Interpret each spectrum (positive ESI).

{"Id": 1, "Pepmass": 311.1238, "Charge": "1+", "Energy": 32, "ions": [[70.0653,100,"C4H8N+"],[136.0756,82,"C8H10NO+"],[182.0816,78,"C9H12NO3+"],[224.1396,78],[247.1073,74,"C13H15N2O3+ (CH2O2 + H2O lost)"],[293.1142,71,"C14H17N2O5+ (H2O lost)"],[252.1346,71],[112.0871,68],[84.0443,39,"C4H6NO+"],[165.0546,31,"C9H9O3+"],[283.1888,24],[294.1537,20],[115.0864,20,"C5H11N2O+"],[72.0806,19,"C4H10N+"],[127.0866,15,"C6H11N2O+"],[153.0653,15,"C7H9N2O2+"],[110.0708,15],[125.0712,12,"C6H9N2O+"],[99.0915,12,"C5H11N2+"],[130.0975,11],[102.0550,9,"C4H8NO2+"],[137.0782,7],[265.1233,7],[224.0949,7],[114.1021,6],[138.0668,6],[251.1449,6],[202.0842,6],[195.0858,6,"C7H15O6+"],[123.0422,6],[84.0803,6,"C5H10N+"],[199.0744,6],[211.0143,5],[91.0197,5],[121.0627,5],[52.9122,5]]}
-> [M+H]+ of C14H18N2O6; probably alpha-Glutamyl-Tyrosine, NC(CCC(=O)O)C(=O)NC(Cc1ccc(O)cc1)C(=O)O or a near isomer. Likely class: Carboxylic acids and derivatives. A better scan would help confirm this. Confidence 0.82. RT = 184 s.
Ranked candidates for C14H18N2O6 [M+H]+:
alpha-Glutamyl-Tyrosine, NC(CCC(=O)O)C(=O)NC(Cc1ccc(O)cc1)C(=O)O, p=34%
other, p=66%

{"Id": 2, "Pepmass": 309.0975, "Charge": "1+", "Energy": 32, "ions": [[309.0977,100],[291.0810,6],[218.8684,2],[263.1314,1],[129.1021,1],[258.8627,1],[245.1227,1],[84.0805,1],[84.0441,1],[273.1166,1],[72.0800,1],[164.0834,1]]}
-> Fragments with one fitting formula: 129.1021 C6H13N2O+, 84.0805 C5H10N+, 84.0441 C4H6NO+. Often a marker: 84.0805 (lysine or pipecolate immonium); isomers are possible. RT = 185 s

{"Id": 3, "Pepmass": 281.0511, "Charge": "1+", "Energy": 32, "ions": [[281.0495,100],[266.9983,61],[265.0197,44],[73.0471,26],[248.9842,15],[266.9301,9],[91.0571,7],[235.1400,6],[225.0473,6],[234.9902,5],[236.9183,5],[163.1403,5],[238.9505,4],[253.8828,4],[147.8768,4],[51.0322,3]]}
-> Reads as siloxane background ion. Confidence 0.95. RT = 186 s

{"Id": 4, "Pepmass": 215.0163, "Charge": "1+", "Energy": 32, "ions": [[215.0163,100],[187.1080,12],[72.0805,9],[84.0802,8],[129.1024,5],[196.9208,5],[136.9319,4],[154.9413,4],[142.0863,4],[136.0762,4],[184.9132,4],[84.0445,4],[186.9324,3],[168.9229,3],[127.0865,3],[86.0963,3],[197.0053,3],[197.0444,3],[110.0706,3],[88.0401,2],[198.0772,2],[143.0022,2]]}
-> Mass differences fit H2O to 197.0053. RT = 187 s

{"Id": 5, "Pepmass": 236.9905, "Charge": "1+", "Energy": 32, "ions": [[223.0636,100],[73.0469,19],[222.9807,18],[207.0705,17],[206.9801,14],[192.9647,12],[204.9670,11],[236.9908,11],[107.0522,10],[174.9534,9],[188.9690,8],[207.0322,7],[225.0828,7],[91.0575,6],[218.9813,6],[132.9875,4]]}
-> Reads as siloxane background ion. Confidence 0.95. The spectrum may be mixed. RT = 188 s

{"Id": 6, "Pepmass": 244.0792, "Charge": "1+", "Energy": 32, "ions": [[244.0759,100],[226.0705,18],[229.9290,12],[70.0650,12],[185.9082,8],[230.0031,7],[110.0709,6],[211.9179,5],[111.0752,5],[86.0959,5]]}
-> Fragments with one fitting formula: 110.0709 C5H8N3+, 86.0959 C5H12N+, 70.0650 C4H8N+. Often a marker: 110.0709 (histidine immonium), 86.0959 (leucine or isoleucine immonium), 70.0650 (proline immonium); isomers are possible. RT = 188 s

{"Id": 7, "Pepmass": 404.1666, "Charge": "1+", "Energy": 32, "ions": [[229.1183,100,"C10H17N2O4+"],[257.1134,91,"C11H17N2O5+"],[213.0873,58,"C9H13N2O4+"],[84.0445,54,"C4H6NO+"],[259.0926,50,"C10H15N2O6+"],[185.0925,48,"C8H13N2O3+"],[102.0551,31,"C4H8NO2+"],[128.0709,25,"C6H10NO2+"],[241.0809,19],[277.1040,18,"C10H17N2O7+"],[100.0757,18,"C5H10NO+"],[130.0502,16,"C5H8NO3+"],[303.1191,15,"C12H19N2O7+"],[148.0607,15,"C5H10NO4+"],[74.0600,12,"C3H8NO+"],[110.0579,10],[360.1392,10,"C14H22N3O8+ (C2H4O lost)"],[142.0869,8,"C7H12NO2+"],[84.0808,8,"C5H10N+"],[342.1304,8,"C14H20N3O7+ (C2H6O2 lost)"],[167.0822,7,"C8H11N2O2+"],[82.0654,6,"C5H8N+"],[127.0867,5,"C6H11N2O+"],[257.0512,5],[145.0985,4],[211.1066,4]]}
-> Likely formula C16H25N3O9 ([M+H]+, ion C16H26N3O9+). Confidence 0.77. RT = 189 s

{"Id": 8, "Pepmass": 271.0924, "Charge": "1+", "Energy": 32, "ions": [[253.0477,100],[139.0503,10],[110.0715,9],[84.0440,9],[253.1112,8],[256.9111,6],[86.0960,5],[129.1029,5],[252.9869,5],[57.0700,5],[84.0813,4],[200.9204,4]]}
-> Ion formula C11H15N2O6+; adduct and structure open. A better scan would help confirm this. Some main peaks are unassigned, so the spectrum may be mixed. RT = 190 s

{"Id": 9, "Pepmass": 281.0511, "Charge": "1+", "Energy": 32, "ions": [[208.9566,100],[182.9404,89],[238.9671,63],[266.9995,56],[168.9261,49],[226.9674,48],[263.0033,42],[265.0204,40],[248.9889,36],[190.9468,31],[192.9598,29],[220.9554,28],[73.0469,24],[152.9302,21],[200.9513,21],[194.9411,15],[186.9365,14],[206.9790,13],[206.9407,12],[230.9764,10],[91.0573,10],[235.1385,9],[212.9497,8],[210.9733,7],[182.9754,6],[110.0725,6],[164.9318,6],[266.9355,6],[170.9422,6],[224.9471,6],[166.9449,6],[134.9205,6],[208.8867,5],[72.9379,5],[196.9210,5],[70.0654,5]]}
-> Reads as inorganic or metal-containing ion. Confidence 0.80. The spectrum may be mixed. RT = 190 s

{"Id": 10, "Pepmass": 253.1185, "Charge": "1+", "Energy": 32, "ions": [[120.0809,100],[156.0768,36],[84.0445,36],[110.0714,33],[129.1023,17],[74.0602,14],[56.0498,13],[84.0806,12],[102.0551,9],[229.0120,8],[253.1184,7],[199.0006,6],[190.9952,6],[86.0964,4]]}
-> Fragments with one fitting formula: 129.1023 C6H13N2O+, 120.0809 C8H10N+, 110.0714 C5H8N3+, 102.0551 C4H8NO2+, 84.0806 C5H10N+, 84.0445 C4H6NO+, 74.0602 C3H8NO+, 56.0498 C3H6N+. Often a marker: 120.0809 (phenylalanine immonium), 110.0714 (histidine immonium), 84.0445 (glutamate or glutamine fragment); isomers are possible. The spectrum may be mixed. RT = 190 s

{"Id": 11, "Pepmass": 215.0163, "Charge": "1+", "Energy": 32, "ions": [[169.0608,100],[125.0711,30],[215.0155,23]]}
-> Not annotated. RT = 191 s

{"Id": 12, "Pepmass": 310.1760, "Charge": "1+", "Energy": 32, "ions": [[213.1235,100,"C10H17N2O3+ (C5H7NO lost)"],[310.1775,59,"precursor"],[70.0653,52,"C4H8N+"],[126.0549,20,"C6H8NO2+"],[116.0708,18,"C5H10NO2+"],[195.1136,17,"C10H15N2O2+"],[98.0604,12,"C5H8NO+"],[84.0447,7,"C4H6NO+"],[136.0755,6,"C8H10NO+"],[147.0768,6,"C5H11N2O3+"],[265.0413,5],[130.0501,5,"C5H8NO3+"],[167.1185,4,"C9H15N2O+"]]}
-> [M+H]+ of C15H23N3O4; probably Pro-Pro-Pro, O=C(O)C1CCCN1C(=O)C1CCCN1C(=O)C1CCCN1 or a near isomer. Likely class: Polypeptides. Confidence 0.77. The spectrum may be mixed. RT = 194 s.
Ranked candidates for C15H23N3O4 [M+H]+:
Pro-Pro-Pro, O=C(O)C1CCCN1C(=O)C1CCCN1C(=O)C1CCCN1, p=77%
other, p=23%

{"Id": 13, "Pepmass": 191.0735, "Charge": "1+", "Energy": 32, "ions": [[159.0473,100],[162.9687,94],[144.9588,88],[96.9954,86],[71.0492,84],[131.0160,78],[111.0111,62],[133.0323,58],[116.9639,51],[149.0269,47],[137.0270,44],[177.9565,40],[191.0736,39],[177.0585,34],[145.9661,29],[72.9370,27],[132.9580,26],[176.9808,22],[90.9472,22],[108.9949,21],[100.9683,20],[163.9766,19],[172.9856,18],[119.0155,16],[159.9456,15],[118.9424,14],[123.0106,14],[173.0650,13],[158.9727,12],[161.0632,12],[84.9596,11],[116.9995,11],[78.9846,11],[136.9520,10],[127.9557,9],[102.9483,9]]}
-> Mass differences fit CH2O to 161.0632, CH4O to 159.0473, C3H6 to 149.0269, C5H8 to 123.0106. Fragments with one fitting formula: 71.0492 C4H7O+. RT = 194 s

{"Id": 14, "Pepmass": 604.2577, "Charge": "1+", "Energy": 32, "ions": [[129.1023,100,"C6H13N2O+"],[84.0807,47,"C5H10N+"],[586.3340,26],[184.1080,21,"C8H14N3O2+"],[212.1033,17,"C9H14N3O3+"],[140.0698,16,"C7H10NO2+"],[585.3431,13],[374.2382,12],[587.3244,12],[130.1057,10],[456.2188,9,"C17H34N3O11+"],[340.1974,9],[84.0442,8,"C4H6NO+"],[246.1455,8],[101.0714,7,"C4H9N2O+"],[187.1443,7,"C9H19N2O2+"],[83.0605,7,"C4H7N2+"],[438.1999,6],[341.1901,6],[455.2268,6],[437.2136,6],[208.1080,5,"C10H14N3O2+"],[194.0936,5],[226.1184,5,"C10H16N3O3+"],[70.0643,4,"C4H8N+"],[230.1122,4],[85.0840,4],[202.1181,4,"C8H16N3O3+"]]}
-> Likely formula C23H37N7O12 ([M+H]+, ion C23H38N7O12+). Likely class: Polypeptides. A better scan would help confirm this. Confidence 0.90. RT = 194 s

{"Id": 15, "Pepmass": 367.1498, "Charge": "1+", "Energy": 32, "ions": [[84.0442,100,"C4H6NO+"],[84.0806,74,"C5H10N+"],[110.0715,73],[129.1021,58,"C6H13N2O+"],[102.0557,23,"C4H8NO2+"],[147.0763,23,"C5H11N2O3+"],[156.0801,21,"C11H10N+"],[70.0654,21,"C4H8N+"],[86.0955,20,"C5H12N+"],[141.0638,19],[201.1265,19]]}
-> [M+H]+ of C17H22N2O7; a weak lead is 1-beta-D-Glucopyranosyl-L-tryptophan, NC(Cc1cn(C2OC(CO)C(O)C(O)C2O)c2ccccc12)C(=O)O or something close to it. A better scan would help confirm this. Confidence 0.65. RT = 196 s.
Ranked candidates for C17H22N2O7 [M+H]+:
Tryptophan 2-C-mannoside, NC(Cc1c(C2OC(CO)C(O)C(O)C2O)[nH]c2ccccc12)C(=O)O, p=30%
1-beta-D-Glucopyranosyl-L-tryptophan, NC(Cc1cn(C2OC(CO)C(O)C(O)C2O)c2ccccc12)C(=O)O, p=11%
O=C(O)C1Cc2c([nH]c3ccccc23)C(C(O)C(O)C(O)C(O)CO)N1, p=6%
NC(Cc1c[nH]c2ccccc12)C(=O)OC1C(O)OC(CO)C(O)C1O, p=3%
other, p=50%

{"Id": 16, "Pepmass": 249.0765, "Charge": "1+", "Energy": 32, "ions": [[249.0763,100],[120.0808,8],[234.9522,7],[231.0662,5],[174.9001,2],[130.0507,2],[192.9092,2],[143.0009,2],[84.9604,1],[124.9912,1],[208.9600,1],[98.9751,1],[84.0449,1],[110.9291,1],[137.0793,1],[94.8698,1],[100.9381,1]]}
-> Mass differences fit H2O to 231.0662. Fragments with one fitting formula: 84.0449 C4H6NO+. RT = 197 s

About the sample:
Instrument: Thermo Q Exactive HF-X Orbitrap
Run type: pooled QC
This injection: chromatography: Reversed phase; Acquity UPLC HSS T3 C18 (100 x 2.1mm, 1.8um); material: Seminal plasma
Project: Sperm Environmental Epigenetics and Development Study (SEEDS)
